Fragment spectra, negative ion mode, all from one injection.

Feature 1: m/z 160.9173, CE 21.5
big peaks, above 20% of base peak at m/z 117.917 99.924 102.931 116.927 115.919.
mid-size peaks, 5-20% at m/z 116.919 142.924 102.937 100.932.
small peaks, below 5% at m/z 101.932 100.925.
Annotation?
Likely inorganic or metal-containing ion. The spectrum may be mixed. Retention time: 17.3 min.

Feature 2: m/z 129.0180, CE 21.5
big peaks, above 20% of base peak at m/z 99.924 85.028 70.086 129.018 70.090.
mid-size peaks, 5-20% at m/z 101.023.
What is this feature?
Likely inorganic or metal-containing ion. A better scan would help confirm this. The spectrum may be mixed. Retention time: 17.4 min.

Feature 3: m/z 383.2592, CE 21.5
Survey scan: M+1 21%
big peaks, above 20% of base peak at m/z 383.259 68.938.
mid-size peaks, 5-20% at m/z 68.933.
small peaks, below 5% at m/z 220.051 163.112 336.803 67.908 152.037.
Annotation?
Tentative composition C25H35O3-. A better scan would help confirm this. Retention time: 17.4 min.

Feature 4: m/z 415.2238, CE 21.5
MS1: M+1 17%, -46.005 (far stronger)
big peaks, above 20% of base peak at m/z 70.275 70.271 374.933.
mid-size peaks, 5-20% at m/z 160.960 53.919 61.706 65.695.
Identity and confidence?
Tentative composition C23H31N2O5-. A better scan would help confirm this. Much of the strong signal is not assigned to this ion. Retention time: 17.4 min.

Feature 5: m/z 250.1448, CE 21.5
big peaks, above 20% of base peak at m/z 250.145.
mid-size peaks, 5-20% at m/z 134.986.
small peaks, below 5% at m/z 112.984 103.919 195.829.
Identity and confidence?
Likely inorganic or metal-containing ion. A better scan would help confirm this. Retention time: 17.4 min.

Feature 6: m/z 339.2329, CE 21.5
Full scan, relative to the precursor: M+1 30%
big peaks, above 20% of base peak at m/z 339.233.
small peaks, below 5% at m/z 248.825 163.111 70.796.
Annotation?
Composition C23H31O2-; not identified further. Retention time: 17.4 min.

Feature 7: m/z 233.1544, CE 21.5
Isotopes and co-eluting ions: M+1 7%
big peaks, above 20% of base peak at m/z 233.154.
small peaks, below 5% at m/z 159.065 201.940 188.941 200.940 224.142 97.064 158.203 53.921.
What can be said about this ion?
Likely inorganic or metal-containing ion. A better scan would help confirm this. Retention time: 17.4 min.

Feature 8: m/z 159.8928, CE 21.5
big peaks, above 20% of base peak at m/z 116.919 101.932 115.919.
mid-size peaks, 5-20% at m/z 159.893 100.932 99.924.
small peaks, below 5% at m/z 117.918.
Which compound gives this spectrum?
Likely inorganic or metal-containing ion. The spectrum may be mixed. Retention time: 17.4 min.

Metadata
Species: Solanum lycopersicum
MS platform: Thermo Q Exactive Plus Orbitrap
Study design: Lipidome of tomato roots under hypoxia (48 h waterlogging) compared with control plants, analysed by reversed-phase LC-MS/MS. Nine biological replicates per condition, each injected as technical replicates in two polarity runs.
Method: C30 reversed phase, negative mode
Material: roots
Extract: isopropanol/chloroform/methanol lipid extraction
Strain: Moneymaker
Treatment: control (no waterlogging)
Project: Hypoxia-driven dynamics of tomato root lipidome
